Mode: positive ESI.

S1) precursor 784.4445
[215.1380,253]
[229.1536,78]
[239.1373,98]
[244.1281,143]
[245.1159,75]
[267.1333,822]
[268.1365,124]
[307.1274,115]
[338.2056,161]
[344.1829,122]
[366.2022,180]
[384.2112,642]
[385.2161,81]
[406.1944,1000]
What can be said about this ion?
Likely formula C18H29N3O6 ([2M+NH4]+, ion C36H62N7O12+). This ion alone may not settle the call. Estimated probability 0.74. RT = 6.4 min.
Peak assignments: 384.2112 C18H30N3O6+; 344.1829 C16H22N7O2+; 338.2056 C17H28N3O4+; 307.1274 C15H19N2O5+; 267.1333 C13H19N2O4+; 245.1159 C15H17O3+; 244.1281 C10H18N3O4+; 229.1536 C11H21N2O3+; 215.1380 C10H19N2O3+

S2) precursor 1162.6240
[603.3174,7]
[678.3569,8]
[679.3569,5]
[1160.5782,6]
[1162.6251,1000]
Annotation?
Tentatively efrotomycin, CC=CC=CC1OC(O)(C(CC)C(=O)NCC=CC=C(C)C(OC)C(C)C2OC(C=CC=CC=C(C)C(=O)c3c(O)ccn(C)c3=O)C(O)C2O)C(O)C(OC2OC(C)C(OC3OC(C)C(OC)C(O)C3OC)C(OC)C2O)C1(C)C or a related isomer (C59H88N2O20, [M+NH4]+). Estimated probability 0.60. RT = 3.9 min.
Peak assignments: 1162.6251 C59H92N3O20+ (precursor); 679.3569 C38H51N2O9+; 678.3569 C34H52N3O11+
Possible structures for C59H88N2O20 [M+NH4]+ (probability): efrotomycin, CC=CC=CC1OC(O)(C(CC)C(=O)NCC=CC=C(C)C(OC)C(C)C2OC(C=CC=CC=C(C)C(=O)c3c(O)ccn(C)c3=O)C(O)C2O)C(O)C(OC2OC(C)C(OC3OC(C)C(OC)C(O)C3OC)C(OC)C2O)C1(C)C: 0.60; CC=CC=CC1OC(O)(C(CC)C(=O)NCC=CC=C(C)C(OC)C(C)C2OC(C=CC=CC=C(C)C(=O)c3c(O)ccn(C)c3=O)C(O)C2O)C(O)C(OC2OC(C)C(OC3OC(C)C(O)C(OC)C3OC)C(OC)C2O)C1(C)C: 0.04; something else: 0.36

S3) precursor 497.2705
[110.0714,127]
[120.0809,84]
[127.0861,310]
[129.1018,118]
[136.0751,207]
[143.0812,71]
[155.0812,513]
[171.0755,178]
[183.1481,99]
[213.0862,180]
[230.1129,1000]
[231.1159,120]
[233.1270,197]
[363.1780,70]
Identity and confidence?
Tentatively CCC(C)C(NC(=O)C1CCCN1C(=O)CN)C(=O)N1CCCC1C(=O)NC(CC(N)=O)C(=O)O or a related isomer (C22H36N6O7, [M+H]+). Likely class: Polypeptides. Estimated probability 0.51. RT = 3.8 min.
Peak assignments: 233.1270 C13H17N2O2+; 230.1129 C9H16N3O4+; 213.0862 C9H13N2O4+; 183.1481 C10H19N2O+; 171.0755 C7H11N2O3+; 155.0812 C7H11N2O2+; 143.0812 C6H11N2O2+; 136.0751 C8H10NO+; 129.1018 C6H13N2O+; 127.0861 C6H11N2O+; 120.0809 C8H10N+; 110.0714 C5H8N3+
Possible structures for C22H36N6O7 [M+H]+ (probability): CCC(C)C(NC(=O)C1CCCN1C(=O)CN)C(=O)N1CCCC1C(=O)NC(CC(N)=O)C(=O)O: 0.22; CC(C)CC(NC(=O)C1CCCN1C(=O)CN)C(=O)N1CCCC1C(=O)NC(CC(N)=O)C(=O)O (in silico): 0.06; something else: 0.72

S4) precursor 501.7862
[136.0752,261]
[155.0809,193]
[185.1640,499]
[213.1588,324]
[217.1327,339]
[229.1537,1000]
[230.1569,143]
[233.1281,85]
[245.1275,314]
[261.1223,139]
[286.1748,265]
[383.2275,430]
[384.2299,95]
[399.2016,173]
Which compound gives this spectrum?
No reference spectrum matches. No confident formula. Small ions: 155.0809 C7H11N2O2+, 136.0752 C8H10NO+. RT = 5.2 min

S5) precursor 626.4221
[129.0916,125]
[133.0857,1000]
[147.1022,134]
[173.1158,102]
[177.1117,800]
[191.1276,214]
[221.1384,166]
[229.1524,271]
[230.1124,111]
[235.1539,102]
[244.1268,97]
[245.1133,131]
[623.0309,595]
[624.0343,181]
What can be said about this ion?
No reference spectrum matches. No confident formula. Small ions: 133.0857 C6H13O3+. RT = 6.3 min

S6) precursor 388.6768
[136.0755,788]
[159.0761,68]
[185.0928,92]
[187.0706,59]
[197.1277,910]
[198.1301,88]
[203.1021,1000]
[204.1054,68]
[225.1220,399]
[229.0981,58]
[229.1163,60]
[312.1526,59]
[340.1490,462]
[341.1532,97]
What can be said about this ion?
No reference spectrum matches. No confident formula. Small ions: 159.0761 C6H11N2O3+, 136.0755 C8H10NO+. RT = 5.8 min

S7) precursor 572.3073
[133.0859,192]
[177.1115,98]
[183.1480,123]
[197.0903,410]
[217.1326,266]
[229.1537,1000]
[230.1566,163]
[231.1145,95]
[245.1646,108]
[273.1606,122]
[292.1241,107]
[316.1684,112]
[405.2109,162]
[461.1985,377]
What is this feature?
Likely formula C29H41N5O7 ([M+H]+, ion C29H42N5O7+). This scan alone may not settle the call. Estimated probability 0.89. RT = 5.9 min.
Peak assignments: 405.2109 C20H29N4O5+; 316.1684 C22H22NO+; 292.1241 C9H18N5O6+; 245.1646 C15H21N2O+; 229.1537 C11H21N2O3+; 217.1326 C13H17N2O+; 197.0903 C7H11N5O2+•; 183.1480 C10H19N2O+

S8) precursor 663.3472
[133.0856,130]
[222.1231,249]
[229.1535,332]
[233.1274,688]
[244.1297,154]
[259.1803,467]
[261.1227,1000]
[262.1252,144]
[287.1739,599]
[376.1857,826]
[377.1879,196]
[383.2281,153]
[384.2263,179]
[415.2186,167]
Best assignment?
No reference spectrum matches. No confident formula. Small ions: 133.0856 C6H13O3+. RT = 6.0 min

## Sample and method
Organism or sample type: Cutibacterium acnes
MS platform: maXis
Study design: Cutibacterium acnes and Staphylococcus aureus were grown alone and together in BHI liquid medium under anaerobic conditions for 3-5 days. Culture supernatants were extracted with XAD16 resin to compare the metabolites of monocultures and cocultures. Medium blanks, solvent blanks and a standard mix were also run.
Setting: anaerobic culture
Treatment: monoculture
Material: culture supernatant XAD16 extract
Method: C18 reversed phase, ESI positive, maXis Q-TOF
Strain: KPA171202
Medium: BHI liquid medium
Project: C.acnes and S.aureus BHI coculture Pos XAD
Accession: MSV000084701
